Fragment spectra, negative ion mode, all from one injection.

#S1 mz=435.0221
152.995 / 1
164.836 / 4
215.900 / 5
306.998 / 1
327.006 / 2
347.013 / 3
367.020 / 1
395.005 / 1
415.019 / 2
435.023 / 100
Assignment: Likely inorganic or metal-containing ion. This scan alone may not settle the call. Confidence 0.78. Retention 405 s.

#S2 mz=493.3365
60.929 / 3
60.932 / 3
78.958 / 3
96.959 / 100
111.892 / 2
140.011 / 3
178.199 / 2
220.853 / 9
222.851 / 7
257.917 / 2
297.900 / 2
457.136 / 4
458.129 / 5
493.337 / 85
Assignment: Tentative composition C29H49O4S-. Retention 416 s.

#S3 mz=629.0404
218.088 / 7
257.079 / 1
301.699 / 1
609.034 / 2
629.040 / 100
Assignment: Likely inorganic or metal-containing ion. This scan alone may not settle the call. Confidence 0.78. Retention 425 s.

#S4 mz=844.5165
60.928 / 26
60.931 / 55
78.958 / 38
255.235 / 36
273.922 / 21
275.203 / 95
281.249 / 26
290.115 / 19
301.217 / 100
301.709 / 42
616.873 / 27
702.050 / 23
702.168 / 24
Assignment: Tentative composition C47H75NO10P-. This scan alone may not settle the call. Retention 426 s.

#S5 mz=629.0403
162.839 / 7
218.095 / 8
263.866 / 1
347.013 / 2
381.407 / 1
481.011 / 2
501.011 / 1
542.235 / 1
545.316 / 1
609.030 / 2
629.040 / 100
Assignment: Likely inorganic or metal-containing ion. This scan alone may not settle the call. Confidence 0.78. Retention 436 s.

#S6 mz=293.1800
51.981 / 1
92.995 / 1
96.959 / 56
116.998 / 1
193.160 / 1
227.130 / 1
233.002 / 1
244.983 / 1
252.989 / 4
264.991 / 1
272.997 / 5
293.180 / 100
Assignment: Ion C14H29O4S-, likely [M-H]- of C14H30O4S; structure open. Retention 450 s.

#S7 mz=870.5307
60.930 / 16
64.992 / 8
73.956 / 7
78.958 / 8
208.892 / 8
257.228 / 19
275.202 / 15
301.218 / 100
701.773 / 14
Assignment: Probably PC 40:10, C48H76NO8P, as [M+HCOO]-. Confidence 0.72. Retention 451 s.
Fragment ions: 257.228: C19H29- | 275.202: C18H27O2- | 301.218: C20H29O2-

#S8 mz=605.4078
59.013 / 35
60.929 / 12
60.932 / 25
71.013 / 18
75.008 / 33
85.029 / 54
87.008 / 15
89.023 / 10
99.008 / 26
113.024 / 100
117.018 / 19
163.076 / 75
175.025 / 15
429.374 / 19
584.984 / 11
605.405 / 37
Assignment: Composition C35H57O8-; not identified further. This scan alone may not settle the call. Retention 452 s.

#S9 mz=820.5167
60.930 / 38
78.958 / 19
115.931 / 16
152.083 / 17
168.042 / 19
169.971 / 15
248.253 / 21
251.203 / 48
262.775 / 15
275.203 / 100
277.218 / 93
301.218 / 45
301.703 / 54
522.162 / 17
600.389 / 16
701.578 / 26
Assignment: Ion C45H75NO10P-, likely [M+HCOO]- of C44H74NO8P; structure open. This scan alone may not settle the call. Confidence 0.77. Retention 459 s.
Fragment ions: 251.203: C16H27O2- | 275.203: C18H27O2- | 277.218: C18H29O2- | 301.218: C20H29O2- | 600.389: C28H59NO10P-

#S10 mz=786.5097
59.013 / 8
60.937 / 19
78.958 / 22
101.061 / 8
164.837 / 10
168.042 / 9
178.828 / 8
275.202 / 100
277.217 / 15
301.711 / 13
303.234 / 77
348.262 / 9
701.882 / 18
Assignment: Ion C45H73NO8P-, likely [M-H]- of C45H74NO8P; structure open. Confidence 0.71. Retention 459 s.
Fragment ions: 59.013: C2H3O2- | 101.061: C5H9O2- | 275.202: C18H27O2- | 303.234: C20H31O2-

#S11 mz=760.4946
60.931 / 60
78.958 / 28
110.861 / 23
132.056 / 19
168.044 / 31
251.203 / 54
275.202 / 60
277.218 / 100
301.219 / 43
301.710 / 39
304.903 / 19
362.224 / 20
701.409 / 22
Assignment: Ion C43H71NO8P-, likely [M-H]- of C43H72NO8P; structure open. This scan alone may not settle the call. Confidence 0.88. Retention 460 s.
Fragment ions: 168.044: C4H11NO4P- | 251.203: C16H27O2- | 275.202: C18H27O2- | 277.218: C18H29O2- | 301.219: C20H29O2-
Possible structures for C43H72NO8P [M-H]- (probability): CCC=CCC=CCC=CCC=CCCCCC(=O)OC(COC(=O)CCCCCCCC=CCC=CCC=CCC)COP(=O)(O)OCCN(C)C, p=0.28 | other, p=0.72

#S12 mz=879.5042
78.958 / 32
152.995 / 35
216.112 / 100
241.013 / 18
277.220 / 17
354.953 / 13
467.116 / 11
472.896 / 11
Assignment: Ion C47H76O13P-, likely [M+CH3COO]- of C45H73O11P; structure open. Retention 461 s.

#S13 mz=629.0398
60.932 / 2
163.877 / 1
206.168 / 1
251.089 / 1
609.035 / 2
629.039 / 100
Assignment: Likely inorganic or metal-containing ion. This scan alone may not settle the call. Confidence 0.78. Retention 463 s.

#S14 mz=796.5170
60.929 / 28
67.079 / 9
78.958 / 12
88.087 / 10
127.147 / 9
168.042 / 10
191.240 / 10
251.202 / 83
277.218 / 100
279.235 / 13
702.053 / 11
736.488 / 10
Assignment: Tentative composition C43H75NO10P-. This scan alone may not settle the call. Confidence 0.76. Retention 466 s.
Fragment ions: 251.202: C16H27O2- | 277.218: C18H29O2- | 279.235: C18H31O2-

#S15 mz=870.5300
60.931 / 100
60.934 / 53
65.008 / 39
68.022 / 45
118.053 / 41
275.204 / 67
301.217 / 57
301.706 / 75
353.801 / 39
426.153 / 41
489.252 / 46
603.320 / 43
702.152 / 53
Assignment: Tentative composition C49H77NO10P-. Much of the strong signal is not assigned to this ion. Retention 472 s.

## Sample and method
Organism: Danio rerio
Instrument: Thermo Q Exactive HF-X Orbitrap
Time: 4 weeks
Genotype: tango2 mutant
Material: muscle
Method: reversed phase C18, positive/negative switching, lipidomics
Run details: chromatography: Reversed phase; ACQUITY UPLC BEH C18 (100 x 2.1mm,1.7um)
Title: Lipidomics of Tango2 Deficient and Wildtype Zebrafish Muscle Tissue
